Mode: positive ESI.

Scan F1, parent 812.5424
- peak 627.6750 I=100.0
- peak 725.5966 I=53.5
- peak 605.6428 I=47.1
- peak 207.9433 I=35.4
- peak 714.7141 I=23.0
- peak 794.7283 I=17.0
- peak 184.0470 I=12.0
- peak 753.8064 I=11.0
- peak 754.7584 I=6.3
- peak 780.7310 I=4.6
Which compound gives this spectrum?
Tentative composition C44H79NO10P+. Some main peaks are unassigned, so the spectrum may be mixed. Eluted at 45.8 min.

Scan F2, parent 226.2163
- peak 226.2161 I=100.0 <precursor>
- peak 100.1120 I=22.9 <C6H14N+>
- peak 167.1540 I=19.0
- peak 141.1271 I=6.4 <C9H17O+ (C5H11N lost)>
- peak 123.1167 I=5.1 <C9H15+>
- peak 150.1274 I=4.2
- peak 166.1587 I=2.0 <C11H20N+ (C3H8O lost)>
- peak 111.0915 I=1.7
- peak 143.1177 I=1.5
- peak 155.1178 I=1.3
- peak 169.1331 I=1.0
- peak 168.1743 I=0.9 <C11H22N+ (C3H6O lost)>
- peak 142.1225 I=0.9 <C8H16NO+ (C6H12 lost)>
Best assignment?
Tentative composition C14H28NO+. A better scan would help confirm this. Eluted at 45.8 min.

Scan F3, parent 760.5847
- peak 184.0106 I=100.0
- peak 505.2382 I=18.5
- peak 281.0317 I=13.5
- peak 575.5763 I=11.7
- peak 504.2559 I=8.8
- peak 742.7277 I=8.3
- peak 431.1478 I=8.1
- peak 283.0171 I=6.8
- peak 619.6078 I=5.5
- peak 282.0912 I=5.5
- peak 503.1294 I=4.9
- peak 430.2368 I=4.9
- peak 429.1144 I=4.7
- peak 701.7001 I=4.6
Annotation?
Tentative composition C42H83NO8P+. A better scan would help confirm this. Eluted at 46.5 min.

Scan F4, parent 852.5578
- peak 765.5498 I=100.0
- peak 834.7253 I=20.5
- peak 766.5356 I=9.3
- peak 793.7462 I=7.6
- peak 835.7468 I=6.2
- peak 184.1123 I=5.9 <C13H14N+>
- peak 667.7930 I=5.2
What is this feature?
Tentative composition C43H83NO13P+. Eluted at 48.1 min.

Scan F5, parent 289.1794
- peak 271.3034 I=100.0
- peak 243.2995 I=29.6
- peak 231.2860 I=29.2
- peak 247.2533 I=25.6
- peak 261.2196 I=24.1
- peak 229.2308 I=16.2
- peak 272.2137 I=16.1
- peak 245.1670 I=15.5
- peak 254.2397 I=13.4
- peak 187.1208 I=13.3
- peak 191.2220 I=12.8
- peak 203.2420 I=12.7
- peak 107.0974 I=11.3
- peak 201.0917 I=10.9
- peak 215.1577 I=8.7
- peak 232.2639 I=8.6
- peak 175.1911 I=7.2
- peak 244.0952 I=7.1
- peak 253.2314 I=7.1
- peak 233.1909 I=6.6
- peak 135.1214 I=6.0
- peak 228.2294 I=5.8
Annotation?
Tentative composition C18H25O3+. A better scan would help confirm this. Some main peaks are unassigned, so the spectrum may be mixed. Eluted at 48.6 min.

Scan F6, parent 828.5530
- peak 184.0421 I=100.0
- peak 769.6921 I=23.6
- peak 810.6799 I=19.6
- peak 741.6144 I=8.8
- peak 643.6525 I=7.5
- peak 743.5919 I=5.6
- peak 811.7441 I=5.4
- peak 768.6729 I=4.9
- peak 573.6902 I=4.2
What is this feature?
Tentative composition C48H79NO8P+. Eluted at 50.0 min.

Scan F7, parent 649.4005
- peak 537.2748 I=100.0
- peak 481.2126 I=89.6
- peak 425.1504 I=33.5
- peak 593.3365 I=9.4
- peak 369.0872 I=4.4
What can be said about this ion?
Ranked ion formulas (unconfirmed): C40H58O5P+, score 0.14. Eluted at 50.4 min.

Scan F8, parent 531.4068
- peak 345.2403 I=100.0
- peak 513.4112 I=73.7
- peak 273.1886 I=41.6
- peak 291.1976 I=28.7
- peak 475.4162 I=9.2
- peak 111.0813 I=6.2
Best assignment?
Tentative composition C30H59O5S+. The call may need more than this one scan. Some main peaks are unassigned, so the spectrum may be mixed. Eluted at 51.1 min.

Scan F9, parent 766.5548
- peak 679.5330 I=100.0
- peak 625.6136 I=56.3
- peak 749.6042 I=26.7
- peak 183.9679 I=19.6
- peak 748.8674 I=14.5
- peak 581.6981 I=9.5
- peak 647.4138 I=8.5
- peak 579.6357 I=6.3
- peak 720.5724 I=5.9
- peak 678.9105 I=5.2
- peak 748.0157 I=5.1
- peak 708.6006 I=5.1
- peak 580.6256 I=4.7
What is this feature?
Tentative composition C40H81NO10P+. Eluted at 51.9 min.

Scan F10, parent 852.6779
- peak 283.2624 I=100.0 <C18H35O2+>
- peak 227.1997 I=96.0 <C14H27O2+>
- peak 255.2310 I=62.1 <C16H31O2+>
- peak 368.3511 I=9.5 <C23H46NO2+>
- peak 369.3545 I=8.4
Which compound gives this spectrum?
Tentative composition C46H94NO12+. Eluted at 52.0 min.
Chance of each structure for C46H90O12 [M+NH4]+: CCCCCCCCCCCCCCCC(=O)OCCOCCOCCOCCOCCOCCOCCOCCOCCOC(=O)CCCCCCCCCCC (0.45) | not listed (0.55)

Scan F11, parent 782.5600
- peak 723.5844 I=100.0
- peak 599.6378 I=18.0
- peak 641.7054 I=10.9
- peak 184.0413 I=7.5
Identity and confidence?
Tentative composition C42H82NNaO8P+. A better scan would help confirm this. Eluted at 57.8 min.

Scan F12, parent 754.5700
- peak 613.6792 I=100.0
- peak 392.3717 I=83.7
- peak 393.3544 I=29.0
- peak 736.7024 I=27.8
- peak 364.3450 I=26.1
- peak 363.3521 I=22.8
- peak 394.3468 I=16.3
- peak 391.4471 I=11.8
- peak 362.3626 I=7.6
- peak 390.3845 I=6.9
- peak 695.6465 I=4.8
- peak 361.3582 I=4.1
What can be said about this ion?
Ion formula C43H81NO7P+; adduct and structure open. A better scan would help confirm this. Some main peaks are unassigned, so the spectrum may be mixed. Eluted at 60.4 min.

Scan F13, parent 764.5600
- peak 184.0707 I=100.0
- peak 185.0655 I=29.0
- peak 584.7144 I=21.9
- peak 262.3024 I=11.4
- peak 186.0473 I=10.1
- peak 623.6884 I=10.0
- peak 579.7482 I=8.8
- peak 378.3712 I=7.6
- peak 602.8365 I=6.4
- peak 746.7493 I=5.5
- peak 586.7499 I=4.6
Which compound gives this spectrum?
Tentative composition C44H79NO7P+. Eluted at 60.7 min.

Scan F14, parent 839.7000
- peak 184.0751 I=100.0 <C12H10NO+>
- peak 821.8182 I=36.6
- peak 654.7070 I=13.2
- peak 780.7584 I=8.3
- peak 699.7925 I=6.0
- peak 698.8234 I=5.4
- peak 700.8849 I=4.9
- peak 779.7507 I=4.7
- peak 792.6880 I=4.7
Best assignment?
Tentative composition C49H96N2O6P+. Eluted at 62.5 min.

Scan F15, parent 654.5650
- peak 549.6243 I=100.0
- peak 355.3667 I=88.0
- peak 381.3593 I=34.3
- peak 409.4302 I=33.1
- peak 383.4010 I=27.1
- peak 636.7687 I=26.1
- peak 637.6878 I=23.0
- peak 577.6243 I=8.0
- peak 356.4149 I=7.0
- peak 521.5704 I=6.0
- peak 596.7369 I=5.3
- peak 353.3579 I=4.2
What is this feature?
Ion formula C39H76NO6+; adduct and structure open. A better scan would help confirm this. Some main peaks are unassigned, so the spectrum may be mixed. Eluted at 63.8 min.

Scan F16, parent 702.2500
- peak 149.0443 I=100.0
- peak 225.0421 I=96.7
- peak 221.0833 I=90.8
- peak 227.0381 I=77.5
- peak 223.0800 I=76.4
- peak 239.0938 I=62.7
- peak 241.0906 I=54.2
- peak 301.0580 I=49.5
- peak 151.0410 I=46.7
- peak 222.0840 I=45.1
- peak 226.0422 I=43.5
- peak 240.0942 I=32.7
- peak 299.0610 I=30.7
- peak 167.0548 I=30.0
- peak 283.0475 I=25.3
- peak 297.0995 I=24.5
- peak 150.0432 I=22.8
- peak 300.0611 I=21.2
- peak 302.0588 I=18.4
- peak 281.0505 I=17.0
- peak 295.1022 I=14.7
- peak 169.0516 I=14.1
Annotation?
No confident match or formula. Eluted at 64.1 min.

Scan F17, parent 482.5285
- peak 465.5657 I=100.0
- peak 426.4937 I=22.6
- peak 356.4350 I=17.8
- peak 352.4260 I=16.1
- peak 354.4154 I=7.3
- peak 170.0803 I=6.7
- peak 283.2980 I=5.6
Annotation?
Ion formula C32H68NO+; adduct and structure open. A better scan would help confirm this. Eluted at 64.2 min.

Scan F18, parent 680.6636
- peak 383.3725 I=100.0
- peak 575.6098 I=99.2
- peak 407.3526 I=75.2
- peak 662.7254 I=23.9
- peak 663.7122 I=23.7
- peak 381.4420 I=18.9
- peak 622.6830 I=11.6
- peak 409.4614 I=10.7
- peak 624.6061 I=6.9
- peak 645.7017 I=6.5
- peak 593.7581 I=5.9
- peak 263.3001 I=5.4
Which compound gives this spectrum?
Ranked ion formulas (unconfirmed): C42H86N3O3+, score 0.16. Eluted at 64.2 min.

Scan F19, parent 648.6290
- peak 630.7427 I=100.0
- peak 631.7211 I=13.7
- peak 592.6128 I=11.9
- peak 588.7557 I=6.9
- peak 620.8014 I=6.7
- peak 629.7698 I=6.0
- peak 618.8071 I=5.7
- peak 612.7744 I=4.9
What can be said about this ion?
Tentative composition C42H82NO3+. A better scan would help confirm this. Eluted at 65.4 min.

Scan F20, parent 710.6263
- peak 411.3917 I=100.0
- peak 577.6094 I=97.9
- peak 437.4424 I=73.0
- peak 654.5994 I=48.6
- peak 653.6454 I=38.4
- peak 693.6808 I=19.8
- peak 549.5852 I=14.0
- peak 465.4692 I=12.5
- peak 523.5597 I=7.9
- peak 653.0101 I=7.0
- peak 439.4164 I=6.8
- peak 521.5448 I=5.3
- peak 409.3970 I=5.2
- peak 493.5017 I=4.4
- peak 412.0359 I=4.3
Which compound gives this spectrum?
Ion formula C43H84NO6+; adduct and structure open. A better scan would help confirm this. Eluted at 66.6 min.

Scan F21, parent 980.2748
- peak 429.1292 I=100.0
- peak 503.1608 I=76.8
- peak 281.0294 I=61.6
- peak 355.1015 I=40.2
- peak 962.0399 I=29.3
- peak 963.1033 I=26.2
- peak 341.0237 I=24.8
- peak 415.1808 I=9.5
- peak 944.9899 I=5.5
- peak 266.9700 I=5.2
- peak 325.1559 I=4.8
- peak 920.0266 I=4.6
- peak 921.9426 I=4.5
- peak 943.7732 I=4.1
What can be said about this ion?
Likely siloxane background ion. A better scan would help confirm this. Eluted at 67.5 min.

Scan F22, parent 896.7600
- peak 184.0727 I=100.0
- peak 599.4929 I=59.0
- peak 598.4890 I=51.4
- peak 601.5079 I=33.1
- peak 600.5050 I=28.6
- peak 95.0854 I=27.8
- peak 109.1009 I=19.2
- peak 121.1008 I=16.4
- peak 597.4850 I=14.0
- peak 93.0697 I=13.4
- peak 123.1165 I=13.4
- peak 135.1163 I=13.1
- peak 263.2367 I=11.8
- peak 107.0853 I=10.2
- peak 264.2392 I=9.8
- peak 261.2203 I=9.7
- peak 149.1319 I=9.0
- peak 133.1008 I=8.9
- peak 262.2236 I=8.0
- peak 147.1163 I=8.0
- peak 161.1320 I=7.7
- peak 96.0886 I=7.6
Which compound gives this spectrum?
Low-mass fragments fit 161.1320 C12H17+, 149.1319 C11H17+, 147.1163 C11H15+, 135.1163 C10H15+, 133.1008 C10H13+, 123.1165 C9H15+, 121.1008 C9H13+, 109.1009 C8H13+, 107.0853 C8H11+, 95.0854 C7H11+, 93.0697 C7H9+. Eluted at 68.6 min.

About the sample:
Sample origin: Homo sapiens
MS platform: LTQ Orbitrap Velos
Treatment: mock infection (control)
Time: 12 h
Material: primary lung fibroblasts
Method: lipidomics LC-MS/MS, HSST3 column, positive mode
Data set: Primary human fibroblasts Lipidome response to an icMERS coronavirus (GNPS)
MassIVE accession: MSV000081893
